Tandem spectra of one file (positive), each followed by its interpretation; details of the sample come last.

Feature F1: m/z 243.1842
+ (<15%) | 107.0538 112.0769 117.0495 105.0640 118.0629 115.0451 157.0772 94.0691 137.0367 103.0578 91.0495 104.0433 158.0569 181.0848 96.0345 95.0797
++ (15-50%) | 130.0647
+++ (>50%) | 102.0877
Fragments with one fitting formula: 112.0769 C6H10NO+. Retention time: 4.6 min.

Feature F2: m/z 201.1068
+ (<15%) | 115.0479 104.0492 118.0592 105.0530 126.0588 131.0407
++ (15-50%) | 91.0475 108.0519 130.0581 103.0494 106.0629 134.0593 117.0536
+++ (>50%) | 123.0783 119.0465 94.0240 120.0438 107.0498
Fragments with one fitting formula: 105.0530 C4H9O3+. Retention time: 4.7 min.

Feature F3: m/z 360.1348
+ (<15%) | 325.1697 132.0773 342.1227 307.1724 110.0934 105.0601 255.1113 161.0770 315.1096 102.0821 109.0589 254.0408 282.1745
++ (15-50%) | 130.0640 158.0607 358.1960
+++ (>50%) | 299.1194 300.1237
Candidate ion formulas, none certain: C18H19FN3O4+ 0.68. Top candidate: [M+H]+ of C18H18FN3O4. If C18H19FN3O4+: fragment formulas: 342.1227 C18H17FN3O3+, 315.1096 C17H16FN2O3+, 300.1237 C17H18NO4+, 299.1194 C17H16FN2O2+, 254.0408 C14H8NO4+, 161.0770 C11H10F+, 109.0589 C2H9N2O3+. Losses from the precursor: H2O to 342.1227. Retention time: 5.2 min.

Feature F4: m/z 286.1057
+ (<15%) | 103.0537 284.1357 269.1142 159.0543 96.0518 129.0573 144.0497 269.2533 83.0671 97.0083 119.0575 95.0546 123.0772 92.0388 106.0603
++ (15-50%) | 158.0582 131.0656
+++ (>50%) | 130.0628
Unknown. Retention time: 5.2 min.

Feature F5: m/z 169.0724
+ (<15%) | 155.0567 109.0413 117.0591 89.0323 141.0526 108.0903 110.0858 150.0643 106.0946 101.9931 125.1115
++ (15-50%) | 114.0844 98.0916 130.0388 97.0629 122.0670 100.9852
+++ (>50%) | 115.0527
Composition C9H10N2Na+; not identified further. Another ion of the same compound would help confirm this. Some main peaks are unassigned, so the spectrum may be mixed. Retention time: 5.4 min.

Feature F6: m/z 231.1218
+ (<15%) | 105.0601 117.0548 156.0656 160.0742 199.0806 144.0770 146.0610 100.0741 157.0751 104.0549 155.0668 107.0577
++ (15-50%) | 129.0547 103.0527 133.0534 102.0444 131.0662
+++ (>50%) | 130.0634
Candidate ion formulas, none certain: C11H19O5+ 0.34. Retention time: 5.5 min.

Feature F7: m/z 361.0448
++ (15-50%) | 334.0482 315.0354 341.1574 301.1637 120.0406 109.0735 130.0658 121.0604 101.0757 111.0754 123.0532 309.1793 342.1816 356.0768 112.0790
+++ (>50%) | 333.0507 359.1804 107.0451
Losses from the precursor: CO to 333.0507, CH2O2 to 315.0354. Retention time: 5.6 min.

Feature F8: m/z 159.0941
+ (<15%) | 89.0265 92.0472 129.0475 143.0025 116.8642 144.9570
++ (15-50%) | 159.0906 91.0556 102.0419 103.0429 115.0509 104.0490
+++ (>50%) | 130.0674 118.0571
Candidate ion formulas, none certain: C7H15N2S+ 0.25. Retention time: 5.6 min.

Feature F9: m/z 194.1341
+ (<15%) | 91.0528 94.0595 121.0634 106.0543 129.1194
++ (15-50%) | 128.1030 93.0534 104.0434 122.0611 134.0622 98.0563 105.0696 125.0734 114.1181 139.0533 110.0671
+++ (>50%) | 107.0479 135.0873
Not annotated. Retention time: 5.6 min.

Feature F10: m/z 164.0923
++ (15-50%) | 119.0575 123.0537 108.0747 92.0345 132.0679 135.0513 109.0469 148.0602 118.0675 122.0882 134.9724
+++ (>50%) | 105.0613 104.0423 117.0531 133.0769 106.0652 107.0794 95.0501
No annotation. Retention time: 5.7 min.

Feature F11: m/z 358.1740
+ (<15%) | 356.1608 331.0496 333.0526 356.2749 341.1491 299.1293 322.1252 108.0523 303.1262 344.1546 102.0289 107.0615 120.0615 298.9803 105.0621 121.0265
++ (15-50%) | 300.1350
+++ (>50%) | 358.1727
Candidate ion formulas, none certain: C19H24N3O4+ 0.42. Retention time: 5.7 min.

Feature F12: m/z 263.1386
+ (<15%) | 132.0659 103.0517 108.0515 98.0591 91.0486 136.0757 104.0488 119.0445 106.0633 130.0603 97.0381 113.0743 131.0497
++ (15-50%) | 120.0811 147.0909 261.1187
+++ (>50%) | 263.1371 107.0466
Ion formula probably C14H19N2O3+. The call may need more than this one scan. Retention time: 5.8 min.

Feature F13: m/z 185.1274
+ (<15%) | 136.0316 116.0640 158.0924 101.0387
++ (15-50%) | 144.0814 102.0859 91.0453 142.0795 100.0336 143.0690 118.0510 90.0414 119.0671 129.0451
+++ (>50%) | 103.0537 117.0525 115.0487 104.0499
Unknown. Retention time: 5.9 min.

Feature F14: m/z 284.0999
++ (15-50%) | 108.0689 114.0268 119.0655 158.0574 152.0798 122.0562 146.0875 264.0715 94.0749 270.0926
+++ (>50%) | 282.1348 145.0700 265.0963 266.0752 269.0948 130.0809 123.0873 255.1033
Losses from the precursor: C6H8O6 to 108.0689. Retention time: 6.0 min.

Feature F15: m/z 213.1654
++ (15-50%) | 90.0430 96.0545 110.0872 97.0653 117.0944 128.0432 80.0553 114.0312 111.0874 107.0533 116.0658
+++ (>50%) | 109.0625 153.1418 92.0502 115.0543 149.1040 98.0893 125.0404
Losses from the precursor: C2H4O2 to 153.1418. Retention time: 6.0 min.

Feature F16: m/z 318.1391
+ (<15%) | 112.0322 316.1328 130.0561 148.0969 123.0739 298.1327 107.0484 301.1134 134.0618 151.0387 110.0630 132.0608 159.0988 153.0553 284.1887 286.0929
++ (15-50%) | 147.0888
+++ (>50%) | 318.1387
Losses from the precursor: NH3 to 301.1134, HF to 298.1327. Retention time: 6.1 min.

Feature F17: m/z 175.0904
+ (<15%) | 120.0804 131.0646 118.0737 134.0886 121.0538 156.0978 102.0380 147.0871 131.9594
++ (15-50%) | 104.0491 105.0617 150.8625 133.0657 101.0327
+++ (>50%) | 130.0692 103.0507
Losses from the precursor: CH3NO to 130.0692. Retention time: 6.1 min.

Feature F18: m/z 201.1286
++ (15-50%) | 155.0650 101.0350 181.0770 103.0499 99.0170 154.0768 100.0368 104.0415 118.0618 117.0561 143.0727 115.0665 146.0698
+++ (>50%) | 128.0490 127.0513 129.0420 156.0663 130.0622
Unknown. Retention time: 6.6 min.

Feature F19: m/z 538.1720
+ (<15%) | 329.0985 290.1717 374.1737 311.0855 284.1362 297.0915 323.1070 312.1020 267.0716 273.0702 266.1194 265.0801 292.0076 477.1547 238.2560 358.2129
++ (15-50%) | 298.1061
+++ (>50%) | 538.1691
Candidate ion formulas, none certain: C28H28NO10+ 0.14. Retention time: 6.6 min.

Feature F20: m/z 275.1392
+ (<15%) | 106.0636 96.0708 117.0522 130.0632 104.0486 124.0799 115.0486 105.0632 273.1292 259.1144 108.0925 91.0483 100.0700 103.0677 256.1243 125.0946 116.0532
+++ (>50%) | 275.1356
Fragments with one fitting formula: 117.0522 C5H9O3+. Retention time: 6.7 min.

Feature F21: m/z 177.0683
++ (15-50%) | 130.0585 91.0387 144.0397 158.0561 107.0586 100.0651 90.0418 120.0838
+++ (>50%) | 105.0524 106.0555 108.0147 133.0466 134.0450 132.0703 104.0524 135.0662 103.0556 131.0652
No confident match or formula. Retention time: 7.0 min.

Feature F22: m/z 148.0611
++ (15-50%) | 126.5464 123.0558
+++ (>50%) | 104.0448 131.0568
Ion formula probably C5H10NO4+. Retention time: 7.0 min.
Possible structures for C5H9NO4 [M+H]+ (probability): glutamic acid, NC(CCC(=O)O)C(=O)O 14% | none of these 86%

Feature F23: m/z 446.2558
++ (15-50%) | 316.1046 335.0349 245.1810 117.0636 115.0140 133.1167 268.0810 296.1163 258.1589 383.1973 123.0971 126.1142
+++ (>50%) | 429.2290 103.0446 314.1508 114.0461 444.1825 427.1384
Losses from the precursor: NH3 to 429.2290. Fragments with one fitting formula: 117.0636 C4H9N2O2+. Retention time: 7.4 min.

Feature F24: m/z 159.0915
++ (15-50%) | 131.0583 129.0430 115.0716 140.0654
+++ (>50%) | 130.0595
Ion formula probably C10H11N2+. Some main peaks are unassigned, so the spectrum may be mixed. Retention time: 7.4 min.

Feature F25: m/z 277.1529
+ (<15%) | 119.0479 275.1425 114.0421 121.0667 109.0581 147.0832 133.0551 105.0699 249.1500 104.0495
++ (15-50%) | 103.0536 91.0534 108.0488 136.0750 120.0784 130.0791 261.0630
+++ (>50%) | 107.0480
Ion formula probably C15H21N2O3+. Retention time: 7.7 min.
Peaks: 136.0750 C8H10NO+ (C7H11NO2 lost) | 119.0479 C8H7O+ (C7H14N2O2 lost) | 107.0480 C7H7O+ (C8H14N2O2 lost) | 105.0699 C8H9+ (C7H12N2O3 lost) | 104.0495 C7H6N+ (C8H15NO3 lost) | 103.0536 C8H7+ (C7H14N2O3 lost) | 91.0534 C7H7+ (C8H14N2O3 lost)
Possible structures for C15H20N2O3 [M+H]+ (probability): Cyclo(Tyr-Leu), CC(C)CC1NC(=O)C(Cc2ccc(O)cc2)NC1=O 15% | none of these 85%

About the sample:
Organism or sample type: Bacteria (unidentified marine isolate)
Acquired on: micrOTOF-Q II
Method: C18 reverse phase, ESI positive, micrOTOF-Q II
Extract: ethyl acetate
Medium: A1 liquid medium
Material: bacterial culture extract
Insecticidal activity class: C
Dataset: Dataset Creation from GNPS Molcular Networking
